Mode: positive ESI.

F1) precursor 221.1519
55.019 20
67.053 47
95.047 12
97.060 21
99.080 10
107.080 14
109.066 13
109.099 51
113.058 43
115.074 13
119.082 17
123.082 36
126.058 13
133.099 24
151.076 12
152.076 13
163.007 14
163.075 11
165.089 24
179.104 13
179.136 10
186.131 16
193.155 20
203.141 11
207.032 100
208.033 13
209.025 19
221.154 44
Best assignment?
Ion formula probably C14H21O2+. Much of the strong signal is not assigned to this ion. Observed at 129 s.

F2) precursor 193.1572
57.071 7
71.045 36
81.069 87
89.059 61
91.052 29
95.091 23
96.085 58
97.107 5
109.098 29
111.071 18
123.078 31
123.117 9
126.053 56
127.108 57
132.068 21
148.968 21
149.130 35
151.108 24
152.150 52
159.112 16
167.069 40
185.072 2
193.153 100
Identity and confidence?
Fragments with one fitting formula: 123.117 C9H15+, 57.071 C4H9+. Observed at 129 s.

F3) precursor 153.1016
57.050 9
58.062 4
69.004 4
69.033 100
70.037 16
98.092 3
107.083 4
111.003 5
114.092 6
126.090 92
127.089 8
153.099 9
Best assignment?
Ion formula probably C8H13N2O+. A better scan would help confirm this. Observed at 131 s.
Annotated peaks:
126.090 C7H12NO+ loss of HCN
114.092 C6H12NO+ loss of C2HN
69.033 C4H5O+ loss of C4H8N2

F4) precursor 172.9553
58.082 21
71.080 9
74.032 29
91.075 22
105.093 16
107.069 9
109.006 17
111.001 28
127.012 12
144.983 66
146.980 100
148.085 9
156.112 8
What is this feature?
Likely inorganic or metal-containing ion. Observed at 133 s.

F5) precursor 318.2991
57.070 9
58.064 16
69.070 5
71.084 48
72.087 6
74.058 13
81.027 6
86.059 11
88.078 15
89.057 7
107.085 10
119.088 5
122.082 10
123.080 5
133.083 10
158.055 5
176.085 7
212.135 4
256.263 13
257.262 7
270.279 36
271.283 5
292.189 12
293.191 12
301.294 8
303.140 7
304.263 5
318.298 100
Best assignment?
Ion formula probably C18H40NO3+. Observed at 137 s.
Annotated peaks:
318.298 C18H40NO3+ precursor
270.279 C17H36NO+ loss of CH4O2
256.263 C16H34NO+ loss of C2H6O2
123.080 C8H11O+ loss of C10H29NO2
122.082 C4H12NO3+ loss of C14H28
107.085 C8H11+
86.059 C4H8NO+
71.084 C5H11+
69.070 C5H9+
58.064 C3H8N+
57.070 C4H9+
Structure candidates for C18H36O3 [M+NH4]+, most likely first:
2-hydroxyoctadecanoate, CCCCCCCCCCCCCCCCC(O)C(=O)O (0.11)
10(S)-Hydroxyoctadecanoic acid, CCCCCCCCC(O)CCCCCCCCC(=O)O (0.10)
7-hydroxyoctadecanoic acid, CCCCCCCCCCCC(O)CCCCCC(=O)O (0.08)
dodecyl 6-hydroxyhexanoate, CCCCCCCCCCCCOC(=O)CCCCCO (0.05)
something else (0.66)

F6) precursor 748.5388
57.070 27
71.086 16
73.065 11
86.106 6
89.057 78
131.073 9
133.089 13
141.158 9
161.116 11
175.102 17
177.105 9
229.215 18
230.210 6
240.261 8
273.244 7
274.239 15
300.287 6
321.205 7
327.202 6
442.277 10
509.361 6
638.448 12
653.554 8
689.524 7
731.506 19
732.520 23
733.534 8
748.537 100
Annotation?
Ion formula probably C36H78NO14+. A better scan would help confirm this. Observed at 138 s.

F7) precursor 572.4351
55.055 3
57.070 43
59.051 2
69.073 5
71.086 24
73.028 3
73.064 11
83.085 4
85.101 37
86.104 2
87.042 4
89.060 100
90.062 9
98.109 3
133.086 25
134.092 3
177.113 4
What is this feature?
Tentatively CCCCCCCCCCOCCOCCOCCOCCOCCOCCOCCOCCOCCO or a related isomer (C28H58O10, [M+NH4]+). Class: Organooxygen compounds. Observed at 140 s.
Annotated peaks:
133.086 C6H13O3+
89.060 C4H9O2+
85.101 C6H13+
83.085 C6H11+
73.064 C4H9O+
71.086 C5H11+
57.070 C4H9+
Structure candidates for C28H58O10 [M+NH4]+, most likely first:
CCCCCCCCCCOCCOCCOCCOCCOCCOCCOCCOCCOCCO (0.52)
CC(C)CCCCCCCOCCOCCOCCOCCOCCOCCOCCOCCOCCO (0.04)
something else (0.44)

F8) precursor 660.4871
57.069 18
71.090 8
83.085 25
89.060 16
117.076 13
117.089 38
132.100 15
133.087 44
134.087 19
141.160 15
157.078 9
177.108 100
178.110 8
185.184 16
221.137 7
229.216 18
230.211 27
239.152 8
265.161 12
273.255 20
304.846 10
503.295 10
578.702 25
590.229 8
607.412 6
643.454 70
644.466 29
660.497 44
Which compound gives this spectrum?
Ion formula probably C32H70NO12+. Observed at 140 s.

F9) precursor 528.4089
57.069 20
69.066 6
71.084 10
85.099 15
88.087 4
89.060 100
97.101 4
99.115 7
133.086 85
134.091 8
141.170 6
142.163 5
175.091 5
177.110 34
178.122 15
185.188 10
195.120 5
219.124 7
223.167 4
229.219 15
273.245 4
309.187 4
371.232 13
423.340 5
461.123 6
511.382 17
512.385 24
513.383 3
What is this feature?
Tentatively CCCCCCCCCCOCCOCCOCCOCCOCCOCCOCCOCCO or a related isomer (C26H54O9, [M+NH4]+). Class: Organooxygen compounds. Observed at 141 s.
Annotated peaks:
511.382 C26H55O9+ loss of NH3
223.167 C14H23O2+
195.120 C8H19O5+
185.188 C12H25O+
178.122 C11H16NO+
177.110 C8H17O4+
133.086 C6H13O3+
99.115 C7H15+
97.101 C7H13+
89.060 C4H9O2+
71.084 C5H11+
57.069 C4H9+
Structure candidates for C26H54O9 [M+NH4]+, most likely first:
CCCCCCCCCCOCCOCCOCCOCCOCCOCCOCCOCCO (0.67)
something else (0.33)

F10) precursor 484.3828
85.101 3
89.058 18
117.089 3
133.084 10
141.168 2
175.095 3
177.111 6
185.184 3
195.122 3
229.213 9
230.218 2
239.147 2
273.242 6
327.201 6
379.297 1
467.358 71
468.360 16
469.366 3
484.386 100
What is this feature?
Tentatively CCCCCCCCCCOCCOCCOCCOCCOCCOCCOCCO or a related isomer (C24H50O8, [M+NH4]+). Class: Organooxygen compounds. Observed at 141 s.
Annotated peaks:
484.386 C24H54NO8+ precursor
467.358 C24H51O8+ loss of NH3
327.201 C14H31O8+ loss of C10H23N
229.213 C14H29O2+
195.122 C8H19O5+
177.111 C8H17O4+
133.084 C6H13O3+
89.058 C4H9O2+
85.101 C6H13+
Structure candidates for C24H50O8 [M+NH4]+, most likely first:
CCCCCCCCCCOCCOCCOCCOCCOCCOCCOCCO (0.57)
CC(C)CCCCCCCOCCOCCOCCOCCOCCOCCOCCO (0.06)
something else (0.37)

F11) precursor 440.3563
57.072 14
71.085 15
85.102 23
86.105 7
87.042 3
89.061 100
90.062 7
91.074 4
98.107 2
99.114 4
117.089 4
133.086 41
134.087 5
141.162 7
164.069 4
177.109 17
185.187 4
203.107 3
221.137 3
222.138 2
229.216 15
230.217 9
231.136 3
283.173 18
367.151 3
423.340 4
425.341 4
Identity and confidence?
Tentatively CCCCCCCCCCOCCOCCOCCOCCOCCOCCO or a related isomer (C22H46O7, [M+NH4]+). Class: Organooxygen compounds. Observed at 142 s.
Annotated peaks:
283.173 C12H27O7+ loss of C10H23N
229.216 C14H29O2+
141.162 C10H21+
133.086 C6H13O3+
117.089 C6H13O2+
89.061 C4H9O2+
85.102 C6H13+
71.085 C5H11+
Structure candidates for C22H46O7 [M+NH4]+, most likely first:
CCCCCCCCCCOCCOCCOCCOCCOCCOCCO (0.61)
CC(C)CCCCCCCOCCOCCOCCOCCOCCOCCO (0.06)
something else (0.33)

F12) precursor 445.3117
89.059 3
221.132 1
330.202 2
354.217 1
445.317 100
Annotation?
Ion C22H46NaO7+, likely [M+Na]+ of C22H46O7; structure open. Class: Organooxygen compounds. This ion alone may not settle the call. Observed at 142 s.
Annotated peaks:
445.317 C22H46NaO7+ precursor
89.059 C4H9O2+

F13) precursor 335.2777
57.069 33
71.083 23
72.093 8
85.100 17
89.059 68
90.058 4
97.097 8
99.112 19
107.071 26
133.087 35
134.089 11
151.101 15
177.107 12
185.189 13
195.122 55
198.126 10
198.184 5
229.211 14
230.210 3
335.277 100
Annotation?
Tentatively 2-[2-[2-(2-decoxyethoxy)ethoxy]ethoxy]ethanol, CCCCCCCCCCOCCOCCOCCOCCO or a related isomer (C18H38O5, [M+H]+). Class: Organooxygen compounds. Observed at 143 s.
Annotated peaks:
335.277 C18H39O5+ precursor
195.122 C8H19O5+ loss of C10H20
185.189 C12H25O+ loss of C6H14O4
107.071 C4H11O3+
85.100 C6H13+
57.069 C4H9+
Structure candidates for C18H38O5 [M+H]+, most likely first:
2-[2-[2-(2-decoxyethoxy)ethoxy]ethoxy]ethanol, CCCCCCCCCCOCCOCCOCCOCCO (0.66)
something else (0.34)

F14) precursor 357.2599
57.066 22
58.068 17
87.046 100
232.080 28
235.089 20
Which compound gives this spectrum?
Ion formula probably C20H37O5+. A better scan would help confirm this. Much of the strong signal is not assigned to this ion. Observed at 144 s.

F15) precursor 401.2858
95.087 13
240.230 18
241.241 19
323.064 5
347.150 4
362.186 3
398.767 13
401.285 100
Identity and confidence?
Composition C20H42NaO6+; not identified further. This ion alone may not settle the call. Observed at 144 s.

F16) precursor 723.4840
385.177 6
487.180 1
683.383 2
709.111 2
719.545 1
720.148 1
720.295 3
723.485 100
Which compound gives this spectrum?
Composition C35H72NaO13+; not identified further. This ion alone may not settle the call. Observed at 145 s.

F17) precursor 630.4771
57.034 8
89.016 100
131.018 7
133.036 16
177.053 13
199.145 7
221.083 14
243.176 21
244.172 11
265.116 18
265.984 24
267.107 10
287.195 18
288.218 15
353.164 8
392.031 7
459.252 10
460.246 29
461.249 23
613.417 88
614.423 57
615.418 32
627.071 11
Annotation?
Ion formula probably C31H68NO11+. A better scan would help confirm this. Observed at 146 s.

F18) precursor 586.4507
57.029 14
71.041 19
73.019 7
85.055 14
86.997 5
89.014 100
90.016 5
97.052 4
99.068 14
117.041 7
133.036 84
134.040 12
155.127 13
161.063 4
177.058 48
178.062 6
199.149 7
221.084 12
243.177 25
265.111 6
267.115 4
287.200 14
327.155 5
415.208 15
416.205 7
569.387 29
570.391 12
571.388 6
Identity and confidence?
Composition C29H64NO10+; not identified further. A better scan would help confirm this. Observed at 146 s.

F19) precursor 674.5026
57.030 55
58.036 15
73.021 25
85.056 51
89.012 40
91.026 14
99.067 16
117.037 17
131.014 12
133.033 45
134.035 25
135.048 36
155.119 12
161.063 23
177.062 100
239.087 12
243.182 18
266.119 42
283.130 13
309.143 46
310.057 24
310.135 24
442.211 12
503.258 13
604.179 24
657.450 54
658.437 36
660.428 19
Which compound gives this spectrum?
Ion formula probably C33H72NO12+. A better scan would help confirm this. Observed at 146 s.

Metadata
Organism or sample type: Antarctic bacteria
MS platform: Agilent QTOF
Preparation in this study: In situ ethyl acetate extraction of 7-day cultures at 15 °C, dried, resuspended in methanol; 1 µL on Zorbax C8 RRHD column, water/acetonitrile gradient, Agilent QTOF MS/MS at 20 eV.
Run details: medium: M1; treatment: sodium nitroprusside (SNP)
Project: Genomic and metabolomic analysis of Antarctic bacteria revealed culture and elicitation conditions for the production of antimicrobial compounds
